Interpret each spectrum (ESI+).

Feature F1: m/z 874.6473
184.073 (100.0)[C5H15NO4P+]  86.097 (28.9)[C5H12N+]  125.000 (20.8)[C2H6O4P+]
98.984 (4.0)[H4O4P+]  71.074 (3.9)  104.107 (2.4)
-> Probably PC 40:2;O2, C48H92NO10P, as [M+H]+. The spectrum may be mixed. Retention 791 s. Collision energy 40.

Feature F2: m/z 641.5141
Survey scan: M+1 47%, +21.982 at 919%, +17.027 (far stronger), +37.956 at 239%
313.272 (100.0)  311.236 (70.6)  641.508 (42.6)[precursor]
95.086 (38.2)[C7H11+]  293.226 (37.1)[C22H29+]  67.055 (34.4)[C5H7+]
81.070 (32.4)[C6H9+]  91.055 (30.2)[C7H7+]  57.071 (29.5)[C4H9+]
131.086 (27.7)[C10H11+]  157.101 (25.3)[C12H13+]  117.070 (24.3)[C9H9+]
71.086 (24.0)[C5H11+]  93.070 (21.5)[C7H9+]  145.101 (21.3)[C11H13+]
185.133 (19.9)[C14H17+]  129.070 (19.9)[C10H9+]  121.101 (19.0)[C9H13+]
227.179 (18.6)[C17H23+]  133.101 (17.9)[C10H13+]  171.117 (17.9)[C13H15+]
69.071 (17.6)[C5H9+]  79.055 (17.6)[C6H7+]  119.085 (16.3)[C9H11+]
105.070 (15.7)[C8H9+]  109.101 (15.4)[C8H13+]  385.276 (14.9)[C25H37O3+]
269.228 (14.2)[C20H29+]
-> Ion formula C41H69O5+; adduct and structure open. Retention 638 s. Collision energy 40.

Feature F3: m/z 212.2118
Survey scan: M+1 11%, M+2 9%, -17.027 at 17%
212.212 (100.0)[precursor]  167.154 (62.6)  126.127 (48.8)[C8H16N+ (C4H10N2 lost)]
98.097 (43.2)[C6H12N+]  96.081 (36.7)[C6H10N+]  72.081 (28.1)[C4H10N+]
141.139 (26.9)[C8H17N2+ (C4H9N lost)]  58.066 (21.3)[C3H8N+]  124.113 (15.6)[C8H14N+ (C4H12N2 lost)]
100.113 (14.6)[C6H14N+]  70.066 (13.5)[C4H8N+]  55.055 (12.2)[C4H7+]
113.108 (11.1)[C6H13N2+ (C6H13N lost)]  81.071 (10.8)[C6H9+]  76.970 (8.1)
-> Ion formula C12H26N3+; adduct and structure open. Another ion of the same compound would help confirm this. Retention 720 s. Collision energy 40.

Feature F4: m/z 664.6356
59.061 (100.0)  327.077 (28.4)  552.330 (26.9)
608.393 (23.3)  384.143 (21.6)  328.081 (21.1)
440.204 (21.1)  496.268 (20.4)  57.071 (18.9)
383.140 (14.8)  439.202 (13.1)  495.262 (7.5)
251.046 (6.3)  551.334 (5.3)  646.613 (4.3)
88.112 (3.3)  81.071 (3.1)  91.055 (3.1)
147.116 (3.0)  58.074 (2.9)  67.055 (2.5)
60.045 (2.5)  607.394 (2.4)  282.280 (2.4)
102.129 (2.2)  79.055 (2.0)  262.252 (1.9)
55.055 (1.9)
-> Fragments with one fitting formula: 59.061 C2H7N2+, 57.071 C4H9+. The spectrum may be mixed. Retention 801 s. Collision energy 40.

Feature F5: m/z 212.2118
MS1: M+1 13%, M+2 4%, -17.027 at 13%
212.212 (100.0)[precursor]  167.154 (53.1)  98.097 (53.0)[C6H12N+]
126.127 (39.3)[C8H16N+ (C4H10N2 lost)]  96.081 (38.5)[C6H10N+]  58.066 (38.4)[C3H8N+]
141.139 (29.4)[C8H17N2+ (C4H9N lost)]  72.081 (27.7)[C4H10N+]  100.113 (24.8)[C6H14N+]
70.066 (24.4)[C4H8N+]  124.112 (22.9)[C8H14N+ (C4H12N2 lost)]  169.170 (10.1)[C10H21N2+ (C2H5N lost)]
138.028 (8.5)  150.826 (8.0)
-> Ion formula C12H26N3+; adduct and structure open. Another ion of the same compound would help confirm this. Retention 691 s. Collision energy 40.

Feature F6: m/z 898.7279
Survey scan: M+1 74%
88.113 (100.0)[C5H14N+]  184.073 (16.7)[C5H15NO4P+]  86.097 (7.3)[C5H12N+]
717.287 (3.0)  626.945 (2.6)  125.000 (2.5)
465.449 (2.2)  458.872 (2.2)  177.792 (2.1)
246.113 (2.0)
-> Best ion formula, uncertain: C52H101NO8P+. Retention 780 s. Collision energy 40.

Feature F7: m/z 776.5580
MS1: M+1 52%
385.273 (100.0)  392.292 (29.9)[C20H43NO4P+]  91.055 (27.8)[C7H7+]
67.055 (24.4)[C5H7+]  79.055 (23.2)[C6H7+]  93.070 (20.6)[C7H9+]
81.071 (15.6)[C6H9+]  184.073 (12.7)[C5H15NO4P+]  105.070 (11.8)[C8H9+]
95.086 (11.1)[C7H11+]  294.315 (10.0)[C20H40N+]  107.086 (8.4)[C8H11+]
55.055 (7.5)[C4H7+]  131.086 (7.2)[C10H11+]  119.086 (6.7)[C9H11+]
69.071 (6.7)[C5H9+]  307.299 (6.5)[C21H39O+]  117.070 (6.4)[C9H9+]
129.070 (5.2)[C10H9+]  121.101 (4.5)[C9H13+]  86.097 (4.3)[C5H12N+]
109.102 (4.1)[C8H13+]  133.102 (3.8)  69.034 (3.6)
125.000 (3.6)  97.065 (3.5)  635.533 (3.4)
143.086 (3.1)
-> Best ion formula, uncertain: C45H79NO7P+. Retention 672 s. Collision energy 40.

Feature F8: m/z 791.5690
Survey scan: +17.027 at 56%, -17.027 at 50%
184.073 (100.0)[C5H15NO4P+]  606.554 (43.9)  86.097 (25.8)[C5H12N+]
125.000 (20.1)[C2H6O4P+]  185.077 (10.4)  67.055 (9.3)[C5H7+]
95.086 (9.1)[C7H11+]  69.071 (8.0)[C5H9+]  60.082 (8.0)[C3H10N+]
57.071 (7.5)[C4H9+]  81.070 (7.2)[C6H9+]  55.055 (5.8)[C4H7+]
83.086 (5.2)[C6H11+]  71.086 (4.8)[C5H11+]  98.985 (4.6)[H4O4P+]
109.101 (4.5)[C8H13+]  87.101 (4.2)  605.550 (3.9)
79.055 (3.7)  186.077 (3.4)  650.522 (3.2)
93.070 (3.0)  121.102 (2.8)  85.102 (2.7)
555.080 (2.7)  461.661 (2.6)  464.811 (2.5)
169.891 (2.4)
-> Tentatively the lipid PE O-40:8 (C45H76NO7P, [M+NH4]+). Another ion of the same compound would help confirm this. Retention 548 s. Collision energy 40.

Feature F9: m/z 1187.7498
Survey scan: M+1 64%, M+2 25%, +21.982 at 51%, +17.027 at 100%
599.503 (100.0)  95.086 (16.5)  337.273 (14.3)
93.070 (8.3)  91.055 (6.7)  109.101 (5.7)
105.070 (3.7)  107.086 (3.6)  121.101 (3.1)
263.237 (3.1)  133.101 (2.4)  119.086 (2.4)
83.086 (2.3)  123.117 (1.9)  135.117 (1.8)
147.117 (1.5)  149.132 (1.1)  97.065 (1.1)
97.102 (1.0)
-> Best ion formula, uncertain: C63H113O16P2+. Much of the strong signal is not assigned to this ion. Retention 785 s. Collision energy 40.

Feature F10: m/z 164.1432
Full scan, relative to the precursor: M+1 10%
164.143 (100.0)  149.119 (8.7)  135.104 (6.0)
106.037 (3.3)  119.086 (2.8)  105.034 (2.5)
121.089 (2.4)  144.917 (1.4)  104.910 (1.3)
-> Ion formula C11H18N+; adduct and structure open. This scan alone may not settle the call. Retention 796 s. Collision energy 40.

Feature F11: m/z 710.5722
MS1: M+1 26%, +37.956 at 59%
67.055 (100.0)[C5H7+]  387.288 (94.1)[C25H39O3+]  91.055 (90.9)[C7H7+]
363.288 (87.6)  81.070 (85.4)[C6H9+]  95.086 (77.9)[C7H11+]
79.055 (74.8)[C6H7+]  93.070 (62.5)[C7H9+]  119.086 (52.1)[C9H11+]
107.086 (50.6)[C8H11+]  105.070 (48.7)[C8H9+]  121.101 (38.2)[C9H13+]
131.085 (36.8)[C10H11+]  135.116 (30.3)[C10H15+]  55.055 (29.0)[C4H7+]
117.070 (25.6)[C9H9+]  69.083 (25.0)  145.100 (22.9)
159.118 (21.9)[C12H15+]  704.058 (21.4)  147.117 (18.9)[C11H15+]
474.515 (18.4)  69.071 (18.2)[C5H9+]  84.033 (17.5)
403.684 (17.4)  201.164 (17.1)[C15H21+]  57.034 (16.8)[C3H5O+]
53.039 (16.8)[C4H5+]
-> Best ion formula, uncertain: C45H76NO5+. Retention 615 s. Collision energy 40.

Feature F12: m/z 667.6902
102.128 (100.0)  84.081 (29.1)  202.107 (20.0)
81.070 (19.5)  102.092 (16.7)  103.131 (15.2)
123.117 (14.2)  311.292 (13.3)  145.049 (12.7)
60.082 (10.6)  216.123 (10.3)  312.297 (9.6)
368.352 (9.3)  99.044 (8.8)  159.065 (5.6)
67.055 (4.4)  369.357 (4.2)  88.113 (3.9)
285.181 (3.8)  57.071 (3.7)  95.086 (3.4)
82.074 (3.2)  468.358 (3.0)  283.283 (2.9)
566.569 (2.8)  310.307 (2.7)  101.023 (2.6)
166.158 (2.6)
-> Fragments with one fitting formula: 123.117 C9H15+, 102.128 C6H16N+, 84.081 C5H10N+, 81.070 C6H9+, 60.082 C3H10N+. Possible markers: 84.081 (lysine or pipecolate immonium). The spectrum may be mixed. Retention 789 s. Collision energy 40.

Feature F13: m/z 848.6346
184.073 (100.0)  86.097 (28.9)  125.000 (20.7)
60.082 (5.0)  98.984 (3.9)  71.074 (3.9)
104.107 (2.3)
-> Fragments with one fitting formula: 86.097 C5H12N+, 60.082 C3H10N+. The spectrum may be mixed. Retention 791 s. Collision energy 40.

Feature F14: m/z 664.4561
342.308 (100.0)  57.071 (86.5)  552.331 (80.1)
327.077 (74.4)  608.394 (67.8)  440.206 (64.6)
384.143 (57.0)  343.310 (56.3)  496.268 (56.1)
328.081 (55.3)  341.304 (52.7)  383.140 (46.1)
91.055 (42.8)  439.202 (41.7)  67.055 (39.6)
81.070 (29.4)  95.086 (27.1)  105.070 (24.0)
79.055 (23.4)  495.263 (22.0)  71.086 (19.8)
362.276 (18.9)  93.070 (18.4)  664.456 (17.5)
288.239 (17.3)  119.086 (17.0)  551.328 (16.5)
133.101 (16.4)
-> [M+H]+ of C42H63O4P; best candidate, uncertain: Tris(2,4-di-tert-butylphenyl)phosphate, CC(C)(C)c1ccc(OP(=O)(Oc2ccc(C(C)(C)C)cc2C(C)(C)C)Oc2ccc(C(C)(C)C)cc2C(C)(C)C)c(C(C)(C)C)c1. What was isolated is the M+1 isotope of that ion. The spectrum may be mixed. Retention 810 s. Collision energy 40.

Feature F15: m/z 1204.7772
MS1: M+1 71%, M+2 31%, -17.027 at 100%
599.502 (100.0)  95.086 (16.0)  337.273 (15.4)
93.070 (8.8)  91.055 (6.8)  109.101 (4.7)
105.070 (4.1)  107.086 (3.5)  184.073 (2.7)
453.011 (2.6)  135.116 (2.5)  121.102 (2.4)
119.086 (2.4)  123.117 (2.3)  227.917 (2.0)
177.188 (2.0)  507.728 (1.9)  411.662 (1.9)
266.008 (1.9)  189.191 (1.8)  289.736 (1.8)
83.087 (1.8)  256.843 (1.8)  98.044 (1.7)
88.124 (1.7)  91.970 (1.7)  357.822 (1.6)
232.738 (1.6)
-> Best ion formula, uncertain: C63H116NO16P2+. Another ion of the same compound would help confirm this. Much of the strong signal is not assigned to this ion. Retention 785 s. Collision energy 40.

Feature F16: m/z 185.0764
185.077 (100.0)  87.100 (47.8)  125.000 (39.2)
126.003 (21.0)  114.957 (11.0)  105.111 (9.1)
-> Ion formula C5H15NO4P+; adduct and structure open. What was isolated is the M+1 isotope of that ion. Retention 549 s. Collision energy 40.

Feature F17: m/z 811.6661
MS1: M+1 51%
184.073 (100.0)[C5H15NO4P+]  86.097 (27.4)[C5H12N+]  125.000 (20.1)[C2H6O4P+]
60.082 (5.2)[C3H10N+]  71.074 (3.5)  98.985 (3.3)
146.982 (2.0)  104.107 (1.9)  628.535 (1.1)
-> Probably SM 42:3;O2, C47H91N2O6P, as [M+H]+. Retention 707 s. Collision energy 40.

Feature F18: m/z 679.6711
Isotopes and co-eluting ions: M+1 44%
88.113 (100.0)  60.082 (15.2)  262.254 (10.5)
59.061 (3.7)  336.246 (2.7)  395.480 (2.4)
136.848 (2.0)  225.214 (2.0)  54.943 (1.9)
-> Fragments with one fitting formula: 88.113 C5H14N+, 60.082 C3H10N+. Formula candidates: C43H87N2O3+ (78% of fragment height). Retention 746 s. Collision energy 40.

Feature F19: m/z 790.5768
184.073 (100.0)[C5H15NO4P+]  605.550 (43.3)[C39H73O4+]  86.097 (30.3)[C5H12N+]
125.000 (25.4)[C2H6O4P+]  186.077 (11.8)  185.077 (10.5)
67.055 (9.2)[C5H7+]  81.070 (8.7)[C6H9+]  95.086 (8.2)[C7H11+]
57.071 (8.1)[C4H9+]  60.082 (7.4)[C3H10N+]  69.071 (7.2)[C5H9+]
83.086 (5.0)[C6H11+]  55.055 (4.6)[C4H7+]  98.984 (4.5)[H4O4P+]
87.100 (4.3)  71.074 (4.1)  71.086 (3.7)
79.055 (3.5)  109.102 (3.2)  93.070 (3.2)
97.102 (2.4)  121.101 (2.4)  127.004 (2.4)
88.040 (2.2)  85.102 (2.1)  91.055 (2.0)
135.117 (2.0)
-> Probably PC O-38:7, C46H80NO7P, as [M+H]+. The spectrum may be mixed. Retention 548 s. Collision energy 40.

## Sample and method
Species: Mus musculus
Instrument: Thermo Q Exactive Plus Orbitrap
Material: heart
Time: 3 days post-surgery
Method: positive ion mode, reversed phase C18
Genotype: Fgf21 floxed control (wild type)
Treatment: sham surgery (control)
Sample: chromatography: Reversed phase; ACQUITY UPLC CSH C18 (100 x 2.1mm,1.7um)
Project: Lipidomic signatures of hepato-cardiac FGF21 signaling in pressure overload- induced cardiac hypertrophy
